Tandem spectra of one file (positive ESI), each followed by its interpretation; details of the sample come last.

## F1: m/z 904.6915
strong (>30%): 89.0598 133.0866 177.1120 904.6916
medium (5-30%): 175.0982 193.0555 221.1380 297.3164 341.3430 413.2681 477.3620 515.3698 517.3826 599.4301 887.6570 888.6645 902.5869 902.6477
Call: C46H98NO15+; most likely C46H94O15 as [M+NH4]+. No structure assigned. A better scan would help confirm this. RT 8.3 min.
Chance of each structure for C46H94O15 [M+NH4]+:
  25% CCCCCCCCCCCCCCCCCCOCCOCCOCCOCCOCCOCCOCCOCCOCCOCCOCCOCCOCCOCCO
  75% not listed
Peaks:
  m/z 89.0598 C4H9O2+
  m/z 133.0866 C6H13O3+
  m/z 175.0982 C11H13NO+•
  m/z 177.1120 C8H17O4+
  m/z 221.1380 C10H21O5+
  m/z 297.3164 C20H41O+
  m/z 341.3430 C22H45O2+
  m/z 413.2681 C26H37O4+
  m/z 477.3620 C32H47NO2+•
  m/z 888.6645 C45H94NO15+ loss of CH4
  m/z 904.6916 precursor

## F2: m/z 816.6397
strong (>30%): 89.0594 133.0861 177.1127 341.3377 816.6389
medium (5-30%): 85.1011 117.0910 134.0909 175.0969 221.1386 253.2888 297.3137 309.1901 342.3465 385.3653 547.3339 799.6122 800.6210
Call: [M+NH4]+ of C42H86O13; a weak lead is CCCCCCCCCCCCCCCCCCOCCOCCOCCOCCOCCOCCOCCOCCOCCOCCOCCOCCO or something close to it. RT 8.3 min.
Chance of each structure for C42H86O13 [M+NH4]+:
  40% CCCCCCCCCCCCCCCCCCOCCOCCOCCOCCOCCOCCOCCOCCOCCOCCOCCOCCO
  3% CC(CCC(COCCOCCOCCOCCOCCOCCOCCOCCOCCOCCOCCOCCO)C(C)CC(C)(C)C)CC(C)(C)C
  57% not listed
Peaks:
  m/z 85.1011 C6H13+
  m/z 89.0594 C4H9O2+
  m/z 117.0910 C6H13O2+
  m/z 133.0861 C6H13O3+
  m/z 175.0969 C8H15O4+
  m/z 177.1127 C8H17O4+
  m/z 221.1386 C10H21O5+
  m/z 253.2888 C18H37+
  m/z 297.3137 C20H41O+
  m/z 309.1901 C14H29O7+
  m/z 385.3653 C24H49O3+
  m/z 547.3339 C24H51O13+
  m/z 799.6122 C42H87O13+ loss of NH3
  m/z 816.6389 precursor

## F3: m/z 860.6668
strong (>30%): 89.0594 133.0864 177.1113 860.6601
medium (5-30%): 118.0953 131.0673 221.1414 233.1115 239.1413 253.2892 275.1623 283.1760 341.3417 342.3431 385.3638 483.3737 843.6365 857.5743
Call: Best ion formula, uncertain: C44H94NO14+. RT 8.3 min.
Peaks:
  m/z 89.0594 C4H9O2+
  m/z 133.0864 C6H13O3+
  m/z 177.1113 C8H17O4+
  m/z 221.1414 C13H19NO2+•
  m/z 253.2892 C18H37+
  m/z 283.1760 C12H27O7+
  m/z 341.3417 C22H45O2+
  m/z 843.6365 C44H91O14+ loss of NH3
  m/z 860.6601 precursor

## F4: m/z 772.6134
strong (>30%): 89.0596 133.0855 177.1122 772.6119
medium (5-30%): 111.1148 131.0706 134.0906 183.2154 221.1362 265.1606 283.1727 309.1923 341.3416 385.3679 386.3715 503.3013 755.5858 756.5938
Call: C40H86NO12+; most likely C40H82O12 as [M+NH4]+. No structure assigned. RT 8.3 min.
Chance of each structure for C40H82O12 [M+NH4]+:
  14% CCCCCCCCCCCCCCCCCCOCCOCCOCCOCCOCCOCCOCCOCCOCCOCCOCCO
  86% not listed
Peaks:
  m/z 89.0596 C4H9O2+
  m/z 131.0706 C6H11O3+
  m/z 133.0855 C6H13O3+
  m/z 177.1122 C8H17O4+
  m/z 309.1923 C14H29O7+
  m/z 341.3416 C22H45O2+
  m/z 385.3679 C24H49O3+
  m/z 755.5858 C40H83O12+ loss of NH3
  m/z 772.6119 precursor

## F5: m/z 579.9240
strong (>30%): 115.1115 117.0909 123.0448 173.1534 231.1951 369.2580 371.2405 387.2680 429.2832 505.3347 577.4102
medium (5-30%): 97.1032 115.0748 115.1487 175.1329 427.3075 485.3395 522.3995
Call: By mass alone: 123.0448 C7H7O2+, 115.1487 C8H19+. RT 8.3 min.

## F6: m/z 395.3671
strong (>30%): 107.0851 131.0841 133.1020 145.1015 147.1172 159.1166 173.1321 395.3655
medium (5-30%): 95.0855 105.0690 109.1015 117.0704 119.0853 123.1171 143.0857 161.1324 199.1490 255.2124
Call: Best ion formula, uncertain: C29H47+. Class: Steroids and steroid derivatives. RT 8.4 min.
Chance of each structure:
  19% Ikshusterol, CCC(CCC(C)C1CCC2C3C(O)C=C4CC(O)CCC4(C)C3CCC12C)C(C)C as [M+H-2H2O]+
  4% Stigmast-4-ene-3,6-diol, CCC(CCC(C)C1CCC2C3CC(O)C4=CC(O)CCC4(C)C3CCC12C)C(C)C as [M+H-2H2O]+
  4% CCC(CCC(C)C1CCC2C3C=CC4=CC=CCC4(C)C3CCC12C)C(C)C as [M+H]+
  73% not listed
Peaks:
  m/z 95.0855 C7H11+
  m/z 105.0690 C8H9+
  m/z 107.0851 C8H11+
  m/z 109.1015 C8H13+
  m/z 117.0704 C9H9+
  m/z 119.0853 C9H11+
  m/z 123.1171 C9H15+
  m/z 133.1020 C10H13+
  m/z 143.0857 C11H11+
  m/z 145.1015 C11H13+
  m/z 147.1172 C11H15+
  m/z 159.1166 C12H15+
  m/z 161.1324 C12H17+
  m/z 173.1321 C13H17+
  m/z 199.1490 C15H19+
  m/z 255.2124 C19H27+
  m/z 395.3655 precursor

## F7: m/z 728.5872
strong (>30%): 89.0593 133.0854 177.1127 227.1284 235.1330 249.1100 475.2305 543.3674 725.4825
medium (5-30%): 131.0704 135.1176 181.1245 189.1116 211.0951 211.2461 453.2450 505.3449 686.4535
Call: [M+NH4]+ of C38H78O11; a weak lead is CCCCCCCCCCCCCCCCCCOCCOCCOCCOCCOCCOCCOCCOCCOCCOCCO or something close to it. RT 8.4 min.

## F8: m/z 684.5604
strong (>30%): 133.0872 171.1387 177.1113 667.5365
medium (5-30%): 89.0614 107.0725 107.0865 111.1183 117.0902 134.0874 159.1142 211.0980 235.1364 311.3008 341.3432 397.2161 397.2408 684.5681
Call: C36H78NO10+; most likely C36H74O10 as [M+NH4]+. No structure assigned. RT 8.4 min.

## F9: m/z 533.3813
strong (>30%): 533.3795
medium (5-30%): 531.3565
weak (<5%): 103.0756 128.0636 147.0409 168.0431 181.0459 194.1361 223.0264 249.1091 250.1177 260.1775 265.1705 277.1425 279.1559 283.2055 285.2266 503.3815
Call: Composition C30H54NaO6+; not identified further. Another ion of the same compound would help confirm this. RT 8.4 min.

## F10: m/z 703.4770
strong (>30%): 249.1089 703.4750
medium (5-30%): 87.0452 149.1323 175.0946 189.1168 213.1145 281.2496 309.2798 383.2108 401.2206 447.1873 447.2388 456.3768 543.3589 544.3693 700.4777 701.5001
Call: By mass alone: 149.1323 C11H17+. RT 8.4 min.

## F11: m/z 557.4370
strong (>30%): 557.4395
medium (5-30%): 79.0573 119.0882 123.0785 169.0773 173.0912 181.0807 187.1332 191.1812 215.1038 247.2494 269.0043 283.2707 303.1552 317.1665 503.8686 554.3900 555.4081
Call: Best ion formula, uncertain: C30H62NaO7+. Another ion of the same compound would help confirm this. RT 8.5 min.

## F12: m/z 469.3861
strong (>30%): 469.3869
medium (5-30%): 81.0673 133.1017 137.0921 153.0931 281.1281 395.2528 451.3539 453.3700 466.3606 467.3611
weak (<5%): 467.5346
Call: Best ion formula, uncertain: C26H54NaO5+. Another ion of the same compound would help confirm this. RT 8.5 min.

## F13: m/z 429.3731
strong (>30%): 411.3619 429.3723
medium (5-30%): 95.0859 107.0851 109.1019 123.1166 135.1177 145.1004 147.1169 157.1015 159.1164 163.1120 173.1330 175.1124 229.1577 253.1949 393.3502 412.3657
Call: [M+H]+ of C29H48O2; a weak lead is CCC(CCC(C)C1CCC2C3C(=O)C=C4CC(O)CCC4(C)C3CCC12C)C(C)C or something close to it. RT 8.5 min.
Chance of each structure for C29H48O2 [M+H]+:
  24% CCC(CCC(C)C1CCC2C3C(=O)C=C4CC(O)CCC4(C)C3CCC12C)C(C)C
  10% 6alpha-hydroxystigmast-4-en-3-one, CCC(CCC(C)C1CCC2C3CC(O)C4=CC(=O)CCC4(C)C3CCC12C)C(C)C
  5% CCC(CCC(C)C1CCC2C3C(C=O)=C4CC(O)CCC4(C)C3CCC12C)C(C)C
  61% not listed
Peaks:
  m/z 95.0859 C7H11+
  m/z 107.0851 C8H11+
  m/z 109.1019 C8H13+
  m/z 123.1166 C9H15+
  m/z 135.1177 C10H15+
  m/z 145.1004 C11H13+
  m/z 147.1169 C11H15+
  m/z 157.1015 C12H13+
  m/z 159.1164 C12H15+
  m/z 163.1120 C11H15O+
  m/z 173.1330 C13H17+
  m/z 175.1124 C12H15O+
  m/z 229.1577 C16H21O+
  m/z 393.3502 C29H45+ loss of 2 H2O
  m/z 411.3619 C29H47O+ loss of H2O
  m/z 429.3723 precursor

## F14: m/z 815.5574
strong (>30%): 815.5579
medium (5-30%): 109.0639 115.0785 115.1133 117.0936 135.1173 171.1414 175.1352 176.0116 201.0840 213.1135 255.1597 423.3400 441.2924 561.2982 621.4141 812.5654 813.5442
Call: Best ion formula, uncertain: C46H81NaO8P+. Another ion of the same compound would help confirm this. RT 8.6 min.
Peaks:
  m/z 109.0639 C7H9O+
  m/z 135.1173 C10H15+
  m/z 213.1135 C11H17O4+
  m/z 255.1597 C14H23O4+
  m/z 561.2982 C29H47NaO7P+
  m/z 815.5579 precursor

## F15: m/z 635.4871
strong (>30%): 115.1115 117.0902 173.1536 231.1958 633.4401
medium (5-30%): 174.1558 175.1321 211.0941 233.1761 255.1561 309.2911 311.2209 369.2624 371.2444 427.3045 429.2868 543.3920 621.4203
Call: Best ion formula, uncertain: C38H67O7+. A better scan would help confirm this. RT 8.7 min.
Peaks:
  m/z 115.1115 C7H15O+
  m/z 117.0902 C6H13O2+
  m/z 173.1536 C10H21O2+
  m/z 175.1321 C9H19O3+
  m/z 231.1958 C13H27O3+
  m/z 233.1761 C12H25O4+
  m/z 311.2209 C18H31O4+
  m/z 369.2624 C21H37O5+
  m/z 371.2444 C20H35O6+
  m/z 427.3045 C24H43O6+
  m/z 429.2868 C23H41O7+

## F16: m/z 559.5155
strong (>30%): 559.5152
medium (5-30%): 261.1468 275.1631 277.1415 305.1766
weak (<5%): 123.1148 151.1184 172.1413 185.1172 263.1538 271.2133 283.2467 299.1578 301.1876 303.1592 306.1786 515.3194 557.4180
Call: Composition C34H68N2NaO2+; not identified further. Another ion of the same compound would help confirm this. RT 8.7 min.

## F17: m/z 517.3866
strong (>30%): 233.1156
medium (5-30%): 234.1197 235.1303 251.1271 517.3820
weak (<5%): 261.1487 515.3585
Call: C30H54NaO5+; most likely C30H54O5 as [M+Na]+. No structure assigned. RT 8.7 min.
Peaks:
  m/z 233.1156 C12H18NaO3+
  m/z 235.1303 C12H20NaO3+
  m/z 517.3820 precursor

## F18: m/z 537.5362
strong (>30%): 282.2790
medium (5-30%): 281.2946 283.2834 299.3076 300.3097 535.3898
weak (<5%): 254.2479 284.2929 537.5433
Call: Best ion formula, uncertain: C34H69N2O2+. A better scan would help confirm this. RT 8.7 min.
Chance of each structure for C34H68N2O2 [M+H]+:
  25% N-[2-(hexadecanoylamino)ethyl]hexadecanamide, CCCCCCCCCCCCCCCC(=O)NCCNC(=O)CCCCCCCCCCCCCCC
  3% 2-hexyl-N-[2-(2-hexyldecanoylamino)ethyl]decanamide, CCCCCCCCC(CCCCCC)C(=O)NCCNC(=O)C(CCCCCC)CCCCCCCC
  72% not listed
Peaks:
  m/z 281.2946 C18H37N2+
  m/z 282.2790 C18H36NO+
  m/z 299.3076 C18H39N2O+

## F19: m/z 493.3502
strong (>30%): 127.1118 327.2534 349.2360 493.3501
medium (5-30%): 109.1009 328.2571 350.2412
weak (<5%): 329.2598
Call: Best ion formula, uncertain: C27H50NaO6+. RT 8.7 min.
Peaks:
  m/z 109.1009 C8H13+
  m/z 127.1118 C8H15O+
  m/z 327.2534 C19H35O4+
  m/z 349.2360 C19H34NaO4+
  m/z 493.3501 precursor

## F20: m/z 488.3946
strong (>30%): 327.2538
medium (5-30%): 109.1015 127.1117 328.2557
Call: Best ion formula, uncertain: C27H54NO6+. RT 8.7 min.
Peaks:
  m/z 109.1015 C8H13+
  m/z 127.1117 C8H15O+
  m/z 327.2538 C19H35O4+

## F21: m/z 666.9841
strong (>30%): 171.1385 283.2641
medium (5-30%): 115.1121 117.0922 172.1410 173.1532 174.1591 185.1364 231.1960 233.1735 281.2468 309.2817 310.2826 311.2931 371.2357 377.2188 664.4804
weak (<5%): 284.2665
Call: By mass alone: 171.1385 C10H19O2+, 115.1121 C7H15O+. RT 8.8 min.

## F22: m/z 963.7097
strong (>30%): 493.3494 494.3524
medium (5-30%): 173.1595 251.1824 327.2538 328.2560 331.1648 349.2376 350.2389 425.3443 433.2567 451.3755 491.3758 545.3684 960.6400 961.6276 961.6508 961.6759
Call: Composition C54H100NaO12+; not identified further. A better scan would help confirm this. RT 8.8 min.
Peaks:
  m/z 327.2538 C19H35O4+
  m/z 349.2376 C21H33O4+
  m/z 425.3443 C29H45O2+
  m/z 491.3758 C30H51O5+

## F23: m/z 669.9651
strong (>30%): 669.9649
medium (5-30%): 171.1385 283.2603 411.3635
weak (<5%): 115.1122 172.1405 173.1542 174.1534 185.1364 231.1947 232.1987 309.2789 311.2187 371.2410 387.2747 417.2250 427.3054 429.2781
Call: By mass alone: 173.1542 C10H21O2+, 171.1385 C10H19O2+, 115.1122 C7H15O+. RT 8.8 min.

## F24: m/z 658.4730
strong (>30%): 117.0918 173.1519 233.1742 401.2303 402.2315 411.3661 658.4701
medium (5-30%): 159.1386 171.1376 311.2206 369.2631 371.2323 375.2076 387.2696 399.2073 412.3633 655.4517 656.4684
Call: By mass alone: 159.1386 C9H19O2+, 117.0918 C6H13O2+. RT 8.9 min.

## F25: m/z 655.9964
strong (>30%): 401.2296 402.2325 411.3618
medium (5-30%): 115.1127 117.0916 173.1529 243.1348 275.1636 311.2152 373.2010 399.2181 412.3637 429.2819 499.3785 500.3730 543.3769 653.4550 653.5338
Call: By mass alone: 117.0916 C6H13O2+, 115.1127 C7H15O+. RT 8.9 min.

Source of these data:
Species: Homo sapiens
MS platform: maXis
Study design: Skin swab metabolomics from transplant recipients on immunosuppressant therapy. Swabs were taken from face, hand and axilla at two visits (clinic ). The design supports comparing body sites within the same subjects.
Sample metadata: time: lab visit; material: face skin swab; treatment: immunosuppressant therapy after organ transplant; method: reverse phase C18, ESI positive, maXis Impact HD; side: Right; extract: methanol 100%; clinical group: transplant recipients, chronic illness
Dataset: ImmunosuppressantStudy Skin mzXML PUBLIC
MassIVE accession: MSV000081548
